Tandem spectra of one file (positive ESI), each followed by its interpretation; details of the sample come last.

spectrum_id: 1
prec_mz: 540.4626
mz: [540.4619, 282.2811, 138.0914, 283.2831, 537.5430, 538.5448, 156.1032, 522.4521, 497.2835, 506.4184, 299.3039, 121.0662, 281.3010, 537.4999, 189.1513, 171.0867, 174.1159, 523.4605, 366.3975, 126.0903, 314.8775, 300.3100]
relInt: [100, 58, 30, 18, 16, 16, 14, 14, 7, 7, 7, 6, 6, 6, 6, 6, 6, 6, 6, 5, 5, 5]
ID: Best ion formula, uncertain: C32H62NO5+. Retention 8.5 min.

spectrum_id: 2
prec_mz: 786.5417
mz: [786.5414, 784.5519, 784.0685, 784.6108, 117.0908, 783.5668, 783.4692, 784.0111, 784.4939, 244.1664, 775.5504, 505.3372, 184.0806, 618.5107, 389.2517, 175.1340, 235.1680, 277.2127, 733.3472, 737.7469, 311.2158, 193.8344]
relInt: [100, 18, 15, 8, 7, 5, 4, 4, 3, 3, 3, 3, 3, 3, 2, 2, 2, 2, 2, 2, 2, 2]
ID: Best ion formula, uncertain: C46H77NO7P+. A better scan would help confirm this. Retention 8.5 min.

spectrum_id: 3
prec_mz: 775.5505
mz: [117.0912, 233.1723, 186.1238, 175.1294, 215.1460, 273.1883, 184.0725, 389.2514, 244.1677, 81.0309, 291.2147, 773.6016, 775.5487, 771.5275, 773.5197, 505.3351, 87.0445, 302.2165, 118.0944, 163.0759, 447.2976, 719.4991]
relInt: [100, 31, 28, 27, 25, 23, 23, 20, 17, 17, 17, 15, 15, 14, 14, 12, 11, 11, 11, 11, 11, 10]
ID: Small ions: 117.0912 C6H13O2+, 87.0445 C4H7O2+. Retention 8.5 min.

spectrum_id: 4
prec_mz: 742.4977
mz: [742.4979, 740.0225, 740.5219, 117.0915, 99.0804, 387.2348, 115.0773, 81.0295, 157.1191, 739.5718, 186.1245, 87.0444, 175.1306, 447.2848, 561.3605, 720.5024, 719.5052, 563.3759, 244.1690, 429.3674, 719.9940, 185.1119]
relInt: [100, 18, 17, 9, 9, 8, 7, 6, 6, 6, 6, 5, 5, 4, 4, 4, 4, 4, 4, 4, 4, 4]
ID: Small ions: 117.0915 C6H13O2+, 87.0444 C4H7O2+. Retention 8.5 min.

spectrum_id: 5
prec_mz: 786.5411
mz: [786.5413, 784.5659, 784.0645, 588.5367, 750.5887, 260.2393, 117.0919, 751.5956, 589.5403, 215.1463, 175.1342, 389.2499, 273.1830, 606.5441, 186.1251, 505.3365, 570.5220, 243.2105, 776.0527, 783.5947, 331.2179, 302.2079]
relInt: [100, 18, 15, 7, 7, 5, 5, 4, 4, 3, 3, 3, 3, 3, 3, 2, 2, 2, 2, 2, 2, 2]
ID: Best ion formula, uncertain: C46H77NO7P+. A better scan would help confirm this. Retention 8.5 min.

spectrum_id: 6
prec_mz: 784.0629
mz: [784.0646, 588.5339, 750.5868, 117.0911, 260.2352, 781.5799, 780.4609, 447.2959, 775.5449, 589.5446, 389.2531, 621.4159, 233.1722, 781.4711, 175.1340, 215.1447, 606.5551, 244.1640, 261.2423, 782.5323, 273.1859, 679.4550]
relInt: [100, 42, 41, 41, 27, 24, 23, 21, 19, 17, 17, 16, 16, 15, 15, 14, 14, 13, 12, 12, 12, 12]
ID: Small ions: 117.0911 C6H13O2+. Retention 8.6 min.

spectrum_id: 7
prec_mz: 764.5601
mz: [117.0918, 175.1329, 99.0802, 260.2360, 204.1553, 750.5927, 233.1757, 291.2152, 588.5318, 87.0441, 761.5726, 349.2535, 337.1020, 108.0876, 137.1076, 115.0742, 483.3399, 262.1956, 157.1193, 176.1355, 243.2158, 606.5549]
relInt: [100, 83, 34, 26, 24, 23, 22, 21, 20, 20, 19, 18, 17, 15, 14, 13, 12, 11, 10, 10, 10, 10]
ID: A weak lead: PC 36:4, C44H80NO8P, [M+H-H2O]+. A better scan would help confirm this. Retention 8.6 min.
Assigned peaks: 87.0441: C4H7O2+ | 99.0802: C6H11O+ | 115.0742: C6H11O2+ | 117.0918: C6H13O2+ | 175.1329: C9H19O3+ | 233.1757: C12H25O4+ | 260.2360: C18H30N+ | 349.2535: C25H33O+

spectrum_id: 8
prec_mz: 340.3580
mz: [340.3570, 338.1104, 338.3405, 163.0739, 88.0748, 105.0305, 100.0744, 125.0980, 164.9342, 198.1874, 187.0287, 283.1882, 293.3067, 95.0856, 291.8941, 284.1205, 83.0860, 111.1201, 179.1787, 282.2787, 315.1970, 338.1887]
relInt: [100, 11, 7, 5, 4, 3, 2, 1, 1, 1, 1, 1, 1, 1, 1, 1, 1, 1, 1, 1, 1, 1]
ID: Best ion formula, uncertain: C22H46NO+. Retention 8.6 min.

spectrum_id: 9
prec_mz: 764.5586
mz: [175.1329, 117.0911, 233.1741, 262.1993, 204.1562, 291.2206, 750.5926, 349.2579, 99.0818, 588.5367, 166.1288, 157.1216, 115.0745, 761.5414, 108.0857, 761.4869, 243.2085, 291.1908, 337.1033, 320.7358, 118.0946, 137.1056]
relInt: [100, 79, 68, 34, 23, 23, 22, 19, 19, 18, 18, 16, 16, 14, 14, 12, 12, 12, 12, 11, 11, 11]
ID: A weak lead: PC 36:4, C44H80NO8P, [M+H-H2O]+. A better scan would help confirm this. Retention 8.6 min.
Assigned peaks: 115.0745: C6H11O2+ | 117.0911: C6H13O2+ | 157.1216: C9H17O2+ | 175.1329: C9H19O3+ | 233.1741: C12H25O4+ | 588.5367: C38H70NO3+

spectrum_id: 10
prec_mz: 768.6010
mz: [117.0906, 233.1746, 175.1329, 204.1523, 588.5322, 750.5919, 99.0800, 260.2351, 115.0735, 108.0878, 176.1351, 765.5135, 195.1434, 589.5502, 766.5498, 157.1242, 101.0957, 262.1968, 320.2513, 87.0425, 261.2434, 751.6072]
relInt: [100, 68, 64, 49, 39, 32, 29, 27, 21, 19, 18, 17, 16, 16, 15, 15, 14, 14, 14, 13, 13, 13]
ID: A weak lead: HexCer 38:3;O3, C44H81NO9, [M+H]+. A better scan would help confirm this. Retention 8.6 min.
Assigned peaks: 99.0800: C6H11O+ | 101.0957: C6H13O+ | 117.0906: C6H13O2+ | 175.1329: C9H19O3+ | 233.1746: C12H25O4+ | 261.2434: C15H33O3+ | 320.2513: C24H32+• | 588.5322: C38H70NO3+

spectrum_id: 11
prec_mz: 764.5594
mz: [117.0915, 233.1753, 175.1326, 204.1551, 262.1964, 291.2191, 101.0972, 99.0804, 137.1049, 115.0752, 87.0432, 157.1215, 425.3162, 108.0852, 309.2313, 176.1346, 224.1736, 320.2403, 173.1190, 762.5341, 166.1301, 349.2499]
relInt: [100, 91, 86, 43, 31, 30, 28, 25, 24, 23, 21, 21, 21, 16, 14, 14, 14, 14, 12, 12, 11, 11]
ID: A weak lead: PC 36:4, C44H80NO8P, [M+H-H2O]+. A better scan would help confirm this. Retention 8.6 min.
Assigned peaks: 87.0432: C4H7O2+ | 99.0804: C6H11O+ | 115.0752: C6H11O2+ | 117.0915: C6H13O2+ | 157.1215: C9H17O2+ | 173.1190: C12H15N+• | 175.1326: C9H19O3+ | 233.1753: C12H25O4+ | 291.2191: C18H29NO2+• | 349.2499: C18H38O4P+ | 425.3162: C25H46O3P+

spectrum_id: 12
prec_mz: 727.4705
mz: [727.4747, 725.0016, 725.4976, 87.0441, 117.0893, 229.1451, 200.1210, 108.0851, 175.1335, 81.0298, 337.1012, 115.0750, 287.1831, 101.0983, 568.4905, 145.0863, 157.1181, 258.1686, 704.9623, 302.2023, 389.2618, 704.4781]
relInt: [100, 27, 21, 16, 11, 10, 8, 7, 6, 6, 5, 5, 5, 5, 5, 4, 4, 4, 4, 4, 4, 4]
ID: Small ions: 145.0863 C7H13O3+, 87.0441 C4H7O2+. Retention 8.6 min.

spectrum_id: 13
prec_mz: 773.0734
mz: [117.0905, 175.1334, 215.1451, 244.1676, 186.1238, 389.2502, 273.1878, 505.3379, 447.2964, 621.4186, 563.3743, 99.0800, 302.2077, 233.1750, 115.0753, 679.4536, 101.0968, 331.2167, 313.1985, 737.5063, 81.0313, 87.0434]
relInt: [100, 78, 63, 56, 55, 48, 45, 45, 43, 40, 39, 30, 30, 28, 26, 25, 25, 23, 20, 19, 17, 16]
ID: Small ions: 115.0753 C6H11O2+, 101.0968 C6H13O+, 87.0434 C4H7O2+. Retention 8.6 min.

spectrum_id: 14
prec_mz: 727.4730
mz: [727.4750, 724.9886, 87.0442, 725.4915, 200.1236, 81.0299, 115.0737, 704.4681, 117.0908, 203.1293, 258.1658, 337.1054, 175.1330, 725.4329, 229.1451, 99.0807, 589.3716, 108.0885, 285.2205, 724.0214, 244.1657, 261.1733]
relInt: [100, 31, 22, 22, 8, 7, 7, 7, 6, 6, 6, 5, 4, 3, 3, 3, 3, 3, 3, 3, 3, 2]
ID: Small ions: 99.0807 C6H11O+, 87.0442 C4H7O2+. Retention 8.6 min.

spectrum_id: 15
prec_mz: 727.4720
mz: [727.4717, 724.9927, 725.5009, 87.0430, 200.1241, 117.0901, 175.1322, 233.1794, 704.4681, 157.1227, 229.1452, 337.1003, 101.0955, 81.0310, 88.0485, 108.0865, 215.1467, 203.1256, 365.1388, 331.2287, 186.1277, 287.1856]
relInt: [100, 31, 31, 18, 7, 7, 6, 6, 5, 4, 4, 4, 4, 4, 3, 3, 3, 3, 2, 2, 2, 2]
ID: Small ions: 157.1227 C9H17O2+. Retention 8.6 min.

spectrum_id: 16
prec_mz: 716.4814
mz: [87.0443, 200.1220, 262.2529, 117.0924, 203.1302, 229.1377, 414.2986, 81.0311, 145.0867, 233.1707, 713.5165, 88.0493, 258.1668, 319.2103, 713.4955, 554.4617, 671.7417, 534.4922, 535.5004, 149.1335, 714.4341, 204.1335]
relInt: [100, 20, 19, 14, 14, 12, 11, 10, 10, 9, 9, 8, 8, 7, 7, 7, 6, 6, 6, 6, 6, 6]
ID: Small ions: 145.0867 C7H13O3+, 87.0443 C4H7O2+. Retention 8.6 min.

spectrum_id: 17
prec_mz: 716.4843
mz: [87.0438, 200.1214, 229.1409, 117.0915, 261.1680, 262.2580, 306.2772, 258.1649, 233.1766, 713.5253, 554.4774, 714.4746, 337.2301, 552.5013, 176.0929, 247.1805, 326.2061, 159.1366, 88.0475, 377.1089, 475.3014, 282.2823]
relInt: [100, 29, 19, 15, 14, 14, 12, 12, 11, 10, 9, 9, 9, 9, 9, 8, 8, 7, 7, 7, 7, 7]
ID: Small ions: 117.0915 C6H13O2+, 87.0438 C4H7O2+. Retention 8.6 min.

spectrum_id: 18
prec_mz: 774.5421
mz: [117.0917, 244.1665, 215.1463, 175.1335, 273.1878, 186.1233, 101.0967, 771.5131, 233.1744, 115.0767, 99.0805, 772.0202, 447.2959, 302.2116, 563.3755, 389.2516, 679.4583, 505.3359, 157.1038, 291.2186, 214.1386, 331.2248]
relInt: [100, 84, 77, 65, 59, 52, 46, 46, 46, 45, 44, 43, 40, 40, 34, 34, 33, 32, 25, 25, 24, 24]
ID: Small ions: 117.0917 C6H13O2+, 101.0967 C6H13O+, 99.0805 C6H11O+. Retention 8.6 min.

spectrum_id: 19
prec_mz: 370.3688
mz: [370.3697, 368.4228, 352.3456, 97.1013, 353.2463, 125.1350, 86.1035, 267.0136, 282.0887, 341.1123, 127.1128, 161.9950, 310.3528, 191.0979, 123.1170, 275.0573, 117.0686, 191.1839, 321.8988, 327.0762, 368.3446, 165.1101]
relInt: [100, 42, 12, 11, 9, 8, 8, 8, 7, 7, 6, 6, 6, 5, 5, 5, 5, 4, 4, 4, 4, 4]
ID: Best ion formula, uncertain: C23H48NO2+. A better scan would help confirm this. Retention 8.6 min.

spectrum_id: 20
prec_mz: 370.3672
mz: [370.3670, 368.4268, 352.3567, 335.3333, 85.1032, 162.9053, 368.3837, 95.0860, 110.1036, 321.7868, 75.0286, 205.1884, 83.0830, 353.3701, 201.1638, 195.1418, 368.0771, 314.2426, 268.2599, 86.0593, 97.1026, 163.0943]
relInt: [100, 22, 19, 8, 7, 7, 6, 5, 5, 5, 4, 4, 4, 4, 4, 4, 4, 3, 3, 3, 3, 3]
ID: Best ion formula, uncertain: C23H48NO2+. Retention 8.7 min.

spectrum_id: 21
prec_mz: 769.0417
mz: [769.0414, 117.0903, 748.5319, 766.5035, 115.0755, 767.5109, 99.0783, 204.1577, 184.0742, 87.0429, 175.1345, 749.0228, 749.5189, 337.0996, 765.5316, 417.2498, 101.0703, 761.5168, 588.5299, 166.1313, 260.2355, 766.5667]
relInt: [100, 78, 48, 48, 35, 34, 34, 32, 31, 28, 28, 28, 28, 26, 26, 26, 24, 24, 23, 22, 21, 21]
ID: Small ions: 115.0755 C6H11O2+, 101.0703 C4H9N2O+. Retention 8.7 min.

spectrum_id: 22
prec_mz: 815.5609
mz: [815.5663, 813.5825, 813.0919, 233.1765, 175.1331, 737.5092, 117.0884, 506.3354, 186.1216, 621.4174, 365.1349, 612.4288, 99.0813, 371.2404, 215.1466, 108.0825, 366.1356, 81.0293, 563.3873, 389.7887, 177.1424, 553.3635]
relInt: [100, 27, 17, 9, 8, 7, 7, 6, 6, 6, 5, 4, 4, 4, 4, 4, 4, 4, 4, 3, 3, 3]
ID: No confident match or formula. Retention 8.7 min.

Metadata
Species: Homo sapiens
Instrument: maXis
Preparation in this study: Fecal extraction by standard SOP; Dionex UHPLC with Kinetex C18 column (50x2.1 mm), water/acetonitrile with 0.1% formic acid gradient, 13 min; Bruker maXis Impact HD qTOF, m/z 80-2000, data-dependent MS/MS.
Material: feces
Dataset: Danone fermentation study
MassIVE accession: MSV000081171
